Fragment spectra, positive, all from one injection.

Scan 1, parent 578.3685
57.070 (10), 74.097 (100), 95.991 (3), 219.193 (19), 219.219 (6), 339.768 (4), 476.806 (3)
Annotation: By mass alone: 74.097 C4H12N+, 57.070 C4H9+. Eluted at 354 s.

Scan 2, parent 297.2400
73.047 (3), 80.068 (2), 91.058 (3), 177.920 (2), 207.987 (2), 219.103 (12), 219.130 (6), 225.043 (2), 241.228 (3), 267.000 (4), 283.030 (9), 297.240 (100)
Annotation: Likely siloxane background ion. This scan alone may not settle the call. Confidence 0.93. Eluted at 357 s.

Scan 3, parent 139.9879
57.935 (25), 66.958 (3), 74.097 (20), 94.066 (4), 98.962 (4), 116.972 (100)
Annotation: Likely inorganic or metal-containing ion. This scan alone may not settle the call. Confidence 0.78. Eluted at 329 s.

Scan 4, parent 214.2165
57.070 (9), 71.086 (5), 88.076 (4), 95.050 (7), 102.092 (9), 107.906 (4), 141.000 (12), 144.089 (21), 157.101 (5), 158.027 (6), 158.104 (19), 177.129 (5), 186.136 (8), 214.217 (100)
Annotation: The ion is C13H28NO+. This scan alone may not settle the call. Eluted at 337 s.

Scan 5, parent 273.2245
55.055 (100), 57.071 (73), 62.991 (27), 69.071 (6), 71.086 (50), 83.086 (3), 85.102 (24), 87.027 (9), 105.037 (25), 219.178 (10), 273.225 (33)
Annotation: Ion C16H33OS+, likely [M+H]+ of C16H32OS; structure open. Confidence 0.80. Eluted at 359 s.

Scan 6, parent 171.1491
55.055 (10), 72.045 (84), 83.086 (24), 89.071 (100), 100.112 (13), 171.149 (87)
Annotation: Peaks explained: 89.071 C3H9N2O+, 83.086 C6H11+, 72.045 C3H6NO+. Ion C9H19N2O+, likely [M+H]+ of C9H18N2O; structure open. Confidence 0.90. Eluted at 349 s.
Structure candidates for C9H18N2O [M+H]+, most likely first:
  3-Cyclohexyl-1,1-dimethylurea, CN(C)C(=O)NC1CCCCC1, p=28%
  not listed, p=72%

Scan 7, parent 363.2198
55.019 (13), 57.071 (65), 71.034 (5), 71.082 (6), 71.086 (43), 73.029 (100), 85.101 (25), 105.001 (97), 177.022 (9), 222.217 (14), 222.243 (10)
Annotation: Assigned ions: 105.001 C3H5O2S+, 73.029 C3H5O2+. Ion formula probably C18H35O5S+. Confidence 0.80. Eluted at 345 s.
Structure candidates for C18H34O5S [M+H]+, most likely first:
  CCCCCCCCCCCCOC(=O)CCS(=O)CCC(=O)O (in silico), p=17%
  not listed, p=83%

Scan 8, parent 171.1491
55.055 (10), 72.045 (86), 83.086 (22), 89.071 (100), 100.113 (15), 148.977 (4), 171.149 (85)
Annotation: Fragment formulas: 89.071 C3H9N2O+, 72.045 C3H6NO+. Ion C9H19N2O+, likely [M+H]+ of C9H18N2O; structure open. Confidence 0.90. Eluted at 312 s.
Structure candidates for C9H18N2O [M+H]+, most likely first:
  3-Cyclohexyl-1,1-dimethylurea, CN(C)C(=O)NC1CCCCC1, p=28%
  not listed, p=72%

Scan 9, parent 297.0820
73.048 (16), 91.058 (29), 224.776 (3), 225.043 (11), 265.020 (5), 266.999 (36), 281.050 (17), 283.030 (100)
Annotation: Likely iron adduct ion: FeC10H25O4S+. Confidence 0.68. Eluted at 323 s.

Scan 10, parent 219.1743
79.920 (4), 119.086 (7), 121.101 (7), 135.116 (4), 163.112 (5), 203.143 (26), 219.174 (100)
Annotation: Fragment formulas: 203.143 C14H19O+, 163.112 C11H15O+, 121.101 C9H13+, 119.086 C9H11+. Ion C15H23O+, likely [M+H]+ of C15H22O; structure open. Confidence 0.88. Eluted at 337 s.
Structure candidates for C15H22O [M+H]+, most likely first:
  3,5-Di-tert-butylbenzaldehyde, CC(C)(C)c1cc(C=O)cc(C(C)(C)C)c1, p=24%
  not listed, p=76%

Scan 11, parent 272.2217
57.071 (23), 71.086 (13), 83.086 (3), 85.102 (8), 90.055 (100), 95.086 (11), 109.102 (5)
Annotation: Peaks explained: 95.086 C7H11+, 90.055 C3H8NO2+, 71.086 C5H11+, 57.071 C4H9+. Ion C15H30NO3+, likely [M+H]+ of C15H29NO3; structure open. Confidence 0.96. Eluted at 331 s.
Structure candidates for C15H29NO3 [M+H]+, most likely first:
  2-(dodecanoylamino)propanoic acid, CCCCCCCCCCCC(=O)NC(C)C(=O)O, p=30%
  N-Dodecanoyl-N-methylglycine, CCCCCCCCCCCC(=O)N(C)CC(=O)O, p=13%
  not listed, p=57%

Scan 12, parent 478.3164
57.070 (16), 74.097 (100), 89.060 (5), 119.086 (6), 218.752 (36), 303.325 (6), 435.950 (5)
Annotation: By mass alone: 119.086 C9H11+, 74.097 C4H12N+, 57.070 C4H9+. Eluted at 347 s.

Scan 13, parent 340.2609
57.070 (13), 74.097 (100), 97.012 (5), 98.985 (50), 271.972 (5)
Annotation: By mass alone: 74.097 C4H12N+, 57.070 C4H9+. Eluted at 334 s.

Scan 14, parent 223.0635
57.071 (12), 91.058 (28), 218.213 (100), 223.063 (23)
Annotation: Likely metal adduct ion. This scan alone may not settle the call. Confidence 0.82. Eluted at 329 s.

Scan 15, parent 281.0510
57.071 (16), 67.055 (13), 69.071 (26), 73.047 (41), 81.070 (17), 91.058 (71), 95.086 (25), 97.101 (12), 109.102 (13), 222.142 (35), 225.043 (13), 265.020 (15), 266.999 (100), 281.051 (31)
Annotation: Likely siloxane background ion. Confidence 0.95. Eluted at 356 s.

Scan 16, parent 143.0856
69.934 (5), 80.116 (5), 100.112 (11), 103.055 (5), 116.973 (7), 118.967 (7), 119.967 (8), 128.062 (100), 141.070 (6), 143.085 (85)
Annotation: The ion is C11H11+. This scan alone may not settle the call. Confidence 0.97. Eluted at 336 s.

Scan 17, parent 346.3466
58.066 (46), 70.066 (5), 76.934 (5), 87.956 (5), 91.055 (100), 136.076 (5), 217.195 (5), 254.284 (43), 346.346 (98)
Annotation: Main product ions: 91.055 C7H7+, 58.066 C3H8N+. Likely benzyl-dimethyl-pentadecylazanium, CCCCCCCCCCCCCCC[N+](C)(C)Cc1ccccc1 or a close isomer (C24H44N, [M]+). Confidence 0.75. Eluted at 331 s.
Structure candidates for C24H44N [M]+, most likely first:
  benzyl-dimethyl-pentadecylazanium, CCCCCCCCCCCCCCC[N+](C)(C)Cc1ccccc1, p=75%
  not listed, p=25%

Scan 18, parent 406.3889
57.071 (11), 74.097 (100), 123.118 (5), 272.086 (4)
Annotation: Ion formula probably C23H52NO4+. Confidence 0.57. Eluted at 362 s.

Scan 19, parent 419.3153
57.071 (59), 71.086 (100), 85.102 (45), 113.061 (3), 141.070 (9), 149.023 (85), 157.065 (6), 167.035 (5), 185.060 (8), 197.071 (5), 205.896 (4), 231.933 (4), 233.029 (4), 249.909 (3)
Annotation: Assigned ions: 149.023 C8H5O3+, 71.086 C5H11+. Ion C26H43O4+, likely [M+H]+ of C26H42O4; structure open. Confidence 0.96. Eluted at 341 s.
Structure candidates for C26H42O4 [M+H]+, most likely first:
  Diisononyl phthalate, CC(C)CCCCCCOC(=O)c1ccccc1C(=O)OCCCCCCC(C)C, p=30%
  Bis(3,5,5-trimethylhexyl) phthalate, CC(CCOC(=O)c1ccccc1C(=O)OCCC(C)CC(C)(C)C)CC(C)(C)C, p=5%
  bis(2,4-dimethylheptyl) benzene-1,2-dicarboxylate, CCCC(C)CC(C)COC(=O)c1ccccc1C(=O)OCC(C)CC(C)CCC, p=3%
  not listed, p=62%

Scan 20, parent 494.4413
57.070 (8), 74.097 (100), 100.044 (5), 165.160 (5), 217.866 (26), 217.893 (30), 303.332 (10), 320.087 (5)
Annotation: By mass alone: 74.097 C4H12N+, 57.070 C4H9+. Eluted at 361 s.

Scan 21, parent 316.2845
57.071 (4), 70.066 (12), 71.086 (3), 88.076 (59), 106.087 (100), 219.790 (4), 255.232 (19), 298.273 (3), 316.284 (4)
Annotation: Fragment formulas: 255.232 C16H31O2+, 106.087 C4H12NO2+, 88.076 C4H10NO+. Likely N,N-bis(2-hydroxyethyl)tetradecanamide, CCCCCCCCCCCCCC(=O)N(CCO)CCO or a close isomer (C18H37NO3, [M+H]+). Likely class: Fatty Acyls. Confidence 0.73. Eluted at 339 s.
Structure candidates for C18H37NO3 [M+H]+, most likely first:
  N,N-bis(2-hydroxyethyl)tetradecanamide, CCCCCCCCCCCCCC(=O)N(CCO)CCO, p=73%
  not listed, p=27%

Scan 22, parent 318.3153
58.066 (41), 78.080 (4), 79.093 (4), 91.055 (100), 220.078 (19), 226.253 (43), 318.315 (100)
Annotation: Likely Benzalkonium, CCCCCCCCCCCCC[N+](C)(C)Cc1ccccc1 or a close isomer (C22H40N, [M]+). Likely class: Benzene and substituted derivatives. Confidence 0.79. Eluted at 315 s.
Structure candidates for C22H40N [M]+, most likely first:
  Benzalkonium, CCCCCCCCCCCCC[N+](C)(C)Cc1ccccc1, p=79%
  not listed, p=21%

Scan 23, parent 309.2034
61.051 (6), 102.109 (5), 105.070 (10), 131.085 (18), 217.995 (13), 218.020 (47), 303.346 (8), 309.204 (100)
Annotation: Ion formula probably C16H30NaO4+. This scan alone may not settle the call. Eluted at 359 s.

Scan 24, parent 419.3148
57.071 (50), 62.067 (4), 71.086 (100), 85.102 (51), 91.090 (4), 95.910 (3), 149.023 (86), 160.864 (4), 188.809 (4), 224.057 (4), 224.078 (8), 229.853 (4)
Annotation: Ion C26H43O4+, likely [M+H]+ of C26H42O4; structure open. Confidence 0.97. Eluted at 320 s.
Structure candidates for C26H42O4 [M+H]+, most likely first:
  Diisononyl phthalate, CC(C)CCCCCCOC(=O)c1ccccc1C(=O)OCCCCCCC(C)C, p=30%
  Bis(3,5,5-trimethylhexyl) phthalate, CC(CCOC(=O)c1ccccc1C(=O)OCCC(C)CC(C)(C)C)CC(C)(C)C, p=5%
  bis(2,4-dimethylheptyl) benzene-1,2-dicarboxylate, CCCC(C)CC(C)COC(=O)c1ccccc1C(=O)OCC(C)CC(C)CCC, p=3%
  not listed, p=62%

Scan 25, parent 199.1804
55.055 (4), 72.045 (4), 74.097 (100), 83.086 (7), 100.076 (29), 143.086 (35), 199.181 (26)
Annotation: Main product ions: 100.076 C5H10NO+, 83.086 C6H11+, 74.097 C4H12N+, 72.045 C3H6NO+. Ion C11H23N2O+, likely [M+H]+ of C11H22N2O; structure open. Confidence 0.90. Eluted at 338 s.
Structure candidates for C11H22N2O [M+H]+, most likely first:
  3-cyclohexyl-1,1-diethylurea, CCN(CC)C(=O)NC1CCCCC1, p=24%
  not listed, p=76%

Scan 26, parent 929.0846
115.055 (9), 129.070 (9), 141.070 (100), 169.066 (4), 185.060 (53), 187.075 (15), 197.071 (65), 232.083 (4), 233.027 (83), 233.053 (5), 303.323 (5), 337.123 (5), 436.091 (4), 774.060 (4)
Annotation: By mass alone: 141.070 C11H9+, 129.070 C10H9+, 115.055 C9H7+. Eluted at 360 s.

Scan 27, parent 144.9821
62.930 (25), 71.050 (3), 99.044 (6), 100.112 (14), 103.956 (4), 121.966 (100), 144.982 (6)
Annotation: Likely inorganic or metal-containing ion. Confidence 0.80. Eluted at 356 s.

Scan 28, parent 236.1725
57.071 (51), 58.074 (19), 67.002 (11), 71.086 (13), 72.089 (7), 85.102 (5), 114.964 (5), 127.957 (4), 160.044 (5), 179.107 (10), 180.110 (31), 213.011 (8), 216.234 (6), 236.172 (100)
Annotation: The ion is C15H23O2+. What was isolated is the M+1 isotope of that ion. Eluted at 340 s.

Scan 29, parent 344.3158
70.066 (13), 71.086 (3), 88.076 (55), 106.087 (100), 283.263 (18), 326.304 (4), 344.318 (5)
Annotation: Main product ions: 106.087 C4H12NO2+, 88.076 C4H10NO+. Likely N,N-bis(2-hydroxyethyl)hexadecanamide, CCCCCCCCCCCCCCCC(=O)N(CCO)CCO or a close isomer (C20H41NO3, [M+H]+). Confidence 0.77. Eluted at 356 s.
Structure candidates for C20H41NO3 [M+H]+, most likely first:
  N,N-bis(2-hydroxyethyl)hexadecanamide, CCCCCCCCCCCCCCCC(=O)N(CCO)CCO, p=77%
  not listed, p=23%

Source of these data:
Listed for the study as a whole: Botrytis cinerea, Bacillus subtilis
Mass spectrometer: Q Exactive HF
Study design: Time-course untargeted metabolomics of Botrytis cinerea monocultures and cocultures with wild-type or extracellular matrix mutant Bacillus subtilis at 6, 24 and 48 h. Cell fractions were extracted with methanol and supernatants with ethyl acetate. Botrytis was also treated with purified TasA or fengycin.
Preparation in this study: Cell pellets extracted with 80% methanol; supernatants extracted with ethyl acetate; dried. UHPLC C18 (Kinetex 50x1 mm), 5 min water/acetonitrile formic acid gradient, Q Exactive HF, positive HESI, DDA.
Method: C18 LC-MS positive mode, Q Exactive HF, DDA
Data set: Botrytis-Bacillus - Interaction
